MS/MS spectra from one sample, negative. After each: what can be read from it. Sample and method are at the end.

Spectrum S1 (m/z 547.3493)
505.3357 23 C26H49O9- (C2H2O lost)
487.3271 67
469.3207 8
342.9844 4
301.0022 7
274.9978 4
264.9926 4
161.0463 8
113.0242 8 C5H5O3-
112.9851 4
101.0243 10 C4H5O3-
99.0449 4
89.0238 5 C3H5O3-
85.0290 8 C4H5O2-
73.0285 4 C3H5O2-
71.0131 11 C3H3O2-
59.0126 100 C2H3O2-
57.0337 9 C3H5O-
-> Tentative composition C28H51O10-. This ion alone may not settle the call. (p = 0.74) The spectrum may be mixed. Retention 359 s. CE 40.

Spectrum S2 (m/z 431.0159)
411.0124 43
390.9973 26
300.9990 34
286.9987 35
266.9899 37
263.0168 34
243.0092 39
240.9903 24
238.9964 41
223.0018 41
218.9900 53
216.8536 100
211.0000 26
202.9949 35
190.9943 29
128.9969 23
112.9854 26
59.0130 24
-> Formula: undetermined. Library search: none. The spectrum may be mixed. Retention 355 s. CE 40.

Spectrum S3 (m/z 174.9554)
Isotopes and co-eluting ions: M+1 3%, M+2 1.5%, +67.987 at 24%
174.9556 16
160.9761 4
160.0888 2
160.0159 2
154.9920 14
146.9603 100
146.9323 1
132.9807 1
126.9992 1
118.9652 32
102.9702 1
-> Likely inorganic or metal-containing ion. (p = 0.80). Retention 359 s. CE 40.

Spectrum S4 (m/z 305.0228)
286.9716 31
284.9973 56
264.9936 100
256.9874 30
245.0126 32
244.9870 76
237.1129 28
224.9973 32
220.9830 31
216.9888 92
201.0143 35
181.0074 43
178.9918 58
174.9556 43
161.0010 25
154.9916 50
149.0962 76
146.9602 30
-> Tentative composition C15H10ClO5-. This ion alone may not settle the call. The spectrum may be mixed. Retention 358 s. CE 40.

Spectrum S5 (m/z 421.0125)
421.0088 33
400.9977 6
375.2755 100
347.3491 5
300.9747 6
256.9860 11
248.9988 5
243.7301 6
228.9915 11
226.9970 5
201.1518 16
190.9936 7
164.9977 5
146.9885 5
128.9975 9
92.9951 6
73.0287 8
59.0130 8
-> Formula: undetermined. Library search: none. The spectrum may be mixed. Retention 355 s. CE 40.

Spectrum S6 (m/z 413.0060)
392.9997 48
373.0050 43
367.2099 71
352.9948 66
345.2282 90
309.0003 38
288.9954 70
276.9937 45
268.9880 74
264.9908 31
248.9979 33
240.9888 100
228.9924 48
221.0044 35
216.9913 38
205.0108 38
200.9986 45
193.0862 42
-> Likely metal adduct ion. (p = 0.52) The spectrum may be mixed. Retention 360 s. CE 40.

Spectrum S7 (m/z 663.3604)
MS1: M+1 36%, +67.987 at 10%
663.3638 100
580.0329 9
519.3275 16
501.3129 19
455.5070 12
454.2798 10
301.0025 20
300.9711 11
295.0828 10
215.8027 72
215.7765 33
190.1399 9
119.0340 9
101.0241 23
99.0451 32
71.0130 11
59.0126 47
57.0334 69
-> Formula: undetermined. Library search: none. Retention 354 s. CE 40.

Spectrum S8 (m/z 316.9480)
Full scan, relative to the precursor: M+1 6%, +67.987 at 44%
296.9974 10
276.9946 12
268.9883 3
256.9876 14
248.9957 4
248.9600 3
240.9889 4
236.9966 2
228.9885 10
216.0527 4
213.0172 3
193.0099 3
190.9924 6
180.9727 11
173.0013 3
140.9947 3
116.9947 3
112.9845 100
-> Probably not a sample metabolite as such: salt cluster ion, C5HO6F6Na2-. (p = 0.86). Retention 358 s. CE 40.

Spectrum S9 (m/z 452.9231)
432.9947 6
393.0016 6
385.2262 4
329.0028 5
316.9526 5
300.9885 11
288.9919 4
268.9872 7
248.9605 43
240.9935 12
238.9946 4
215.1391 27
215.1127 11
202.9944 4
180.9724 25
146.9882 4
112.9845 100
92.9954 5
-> Probably not a sample metabolite as such: salt cluster ion, C7H7O14Na6-. A better scan would help confirm this. (p = 0.89) The spectrum may be mixed. Retention 357 s. CE 40.

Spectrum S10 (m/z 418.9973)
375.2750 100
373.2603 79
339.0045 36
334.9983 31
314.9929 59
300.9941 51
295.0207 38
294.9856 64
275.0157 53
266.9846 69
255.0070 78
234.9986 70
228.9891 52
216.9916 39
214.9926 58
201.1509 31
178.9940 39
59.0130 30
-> Likely metal adduct ion. (p = 0.58) The spectrum may be mixed. Retention 356 s. CE 40.

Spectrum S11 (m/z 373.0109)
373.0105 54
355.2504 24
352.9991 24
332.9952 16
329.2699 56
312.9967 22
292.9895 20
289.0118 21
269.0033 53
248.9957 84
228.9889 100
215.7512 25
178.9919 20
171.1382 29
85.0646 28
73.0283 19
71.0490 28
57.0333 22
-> Formula: undetermined. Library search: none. The spectrum may be mixed. Retention 359 s. CE 40.

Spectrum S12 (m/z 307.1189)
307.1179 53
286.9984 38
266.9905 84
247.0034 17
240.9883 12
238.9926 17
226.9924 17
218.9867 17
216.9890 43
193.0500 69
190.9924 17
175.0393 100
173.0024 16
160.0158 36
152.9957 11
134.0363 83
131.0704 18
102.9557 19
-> [M-H]- of C16H20O6; a weak lead is COc1cc(C=CC(=O)OCCCCCC(=O)O)ccc1O or something close to it. The spectrum may be mixed. Retention 361 s. CE 40.

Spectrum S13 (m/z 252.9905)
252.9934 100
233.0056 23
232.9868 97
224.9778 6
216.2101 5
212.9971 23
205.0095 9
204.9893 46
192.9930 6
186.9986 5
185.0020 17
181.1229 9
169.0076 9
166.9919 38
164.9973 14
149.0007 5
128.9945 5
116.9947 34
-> Probably not a sample metabolite as such: copper adduct ion, CuC9H11O3Na-. (p = 0.60) The spectrum may be mixed. Retention 360 s. CE 40.

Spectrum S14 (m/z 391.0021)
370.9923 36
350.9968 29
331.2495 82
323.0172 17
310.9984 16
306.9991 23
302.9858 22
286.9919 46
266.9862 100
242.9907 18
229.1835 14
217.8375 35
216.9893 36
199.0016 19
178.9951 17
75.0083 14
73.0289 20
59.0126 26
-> Precursor loses HF to 370.9923. Formula: undetermined. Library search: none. The spectrum may be mixed. Retention 357 s. CE 40.

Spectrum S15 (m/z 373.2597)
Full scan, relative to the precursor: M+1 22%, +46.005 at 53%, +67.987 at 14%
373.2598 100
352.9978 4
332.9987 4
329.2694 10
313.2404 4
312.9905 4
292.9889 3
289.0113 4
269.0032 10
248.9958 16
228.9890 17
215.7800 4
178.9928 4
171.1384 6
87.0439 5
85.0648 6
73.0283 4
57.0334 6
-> Formula: undetermined. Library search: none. Retention 358 s. CE 40.

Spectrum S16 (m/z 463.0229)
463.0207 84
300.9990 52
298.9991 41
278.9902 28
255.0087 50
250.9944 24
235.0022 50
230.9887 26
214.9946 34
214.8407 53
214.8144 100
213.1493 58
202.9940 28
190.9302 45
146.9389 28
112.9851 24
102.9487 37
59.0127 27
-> Formula: undetermined. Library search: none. The spectrum may be mixed. Retention 356 s. CE 40.

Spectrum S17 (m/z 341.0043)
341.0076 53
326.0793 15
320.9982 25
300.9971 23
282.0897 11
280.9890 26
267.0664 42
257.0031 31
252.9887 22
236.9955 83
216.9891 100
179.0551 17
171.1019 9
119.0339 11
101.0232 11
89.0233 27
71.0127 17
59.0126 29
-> Formula: undetermined. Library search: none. The spectrum may be mixed. Retention 357 s. CE 40.

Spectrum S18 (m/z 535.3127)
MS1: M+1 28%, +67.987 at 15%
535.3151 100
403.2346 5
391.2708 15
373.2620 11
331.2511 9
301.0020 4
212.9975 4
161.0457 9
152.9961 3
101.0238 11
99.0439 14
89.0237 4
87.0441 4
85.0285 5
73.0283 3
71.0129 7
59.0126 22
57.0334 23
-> Formula: undetermined. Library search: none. Retention 357 s. CE 40.

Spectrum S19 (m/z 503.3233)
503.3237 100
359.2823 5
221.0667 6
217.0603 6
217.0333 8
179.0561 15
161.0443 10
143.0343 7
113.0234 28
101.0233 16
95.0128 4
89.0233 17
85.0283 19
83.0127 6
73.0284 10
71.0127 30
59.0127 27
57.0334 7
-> Candidate ion formulas, none certain: C27H43N4O5- 0.11. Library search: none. The spectrum may be mixed. Retention 354 s. CE 40.

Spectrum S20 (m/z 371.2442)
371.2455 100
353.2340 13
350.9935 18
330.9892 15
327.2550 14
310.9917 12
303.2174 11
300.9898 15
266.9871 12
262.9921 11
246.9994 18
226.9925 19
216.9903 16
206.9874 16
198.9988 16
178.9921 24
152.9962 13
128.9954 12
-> Formula: undetermined. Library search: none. The spectrum may be mixed. Retention 356 s. CE 40.

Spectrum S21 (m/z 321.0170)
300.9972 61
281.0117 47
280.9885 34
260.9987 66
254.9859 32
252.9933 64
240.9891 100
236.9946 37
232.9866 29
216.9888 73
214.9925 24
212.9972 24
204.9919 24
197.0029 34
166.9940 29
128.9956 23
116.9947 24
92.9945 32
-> Formula: undetermined. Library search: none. The spectrum may be mixed. Retention 358 s. CE 40.

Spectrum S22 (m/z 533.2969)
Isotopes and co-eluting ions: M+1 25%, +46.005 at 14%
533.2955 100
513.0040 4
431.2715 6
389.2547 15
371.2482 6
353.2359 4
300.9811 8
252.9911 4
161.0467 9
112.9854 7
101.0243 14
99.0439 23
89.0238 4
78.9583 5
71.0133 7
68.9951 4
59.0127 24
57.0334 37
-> Formula: undetermined. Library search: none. Retention 358 s. CE 40.

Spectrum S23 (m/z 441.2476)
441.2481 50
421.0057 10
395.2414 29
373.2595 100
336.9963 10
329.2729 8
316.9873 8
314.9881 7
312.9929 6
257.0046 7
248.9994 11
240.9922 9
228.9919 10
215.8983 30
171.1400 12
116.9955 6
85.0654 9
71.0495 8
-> Formula: undetermined. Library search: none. The spectrum may be mixed. Retention 360 s. CE 40.

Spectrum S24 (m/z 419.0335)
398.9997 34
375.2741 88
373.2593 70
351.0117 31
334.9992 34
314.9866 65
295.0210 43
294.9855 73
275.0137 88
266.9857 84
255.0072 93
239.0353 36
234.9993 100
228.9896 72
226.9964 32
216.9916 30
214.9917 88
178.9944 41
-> Formula: undetermined. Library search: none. The spectrum may be mixed. Retention 358 s. CE 40.

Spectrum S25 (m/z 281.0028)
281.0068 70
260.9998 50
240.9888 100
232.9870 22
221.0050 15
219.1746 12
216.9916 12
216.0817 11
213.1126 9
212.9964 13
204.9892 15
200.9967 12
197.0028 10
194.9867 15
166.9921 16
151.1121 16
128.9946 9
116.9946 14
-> Formula: undetermined. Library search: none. The spectrum may be mixed. Retention 358 s. CE 40.

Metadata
Species: Triticum aestivum
Instrument: Thermo Q Exactive HF-X Orbitrap
Extract: 80% methanol
Method: negative polarity, C18
Material: grain
Strain: Zhengmai 7698
Run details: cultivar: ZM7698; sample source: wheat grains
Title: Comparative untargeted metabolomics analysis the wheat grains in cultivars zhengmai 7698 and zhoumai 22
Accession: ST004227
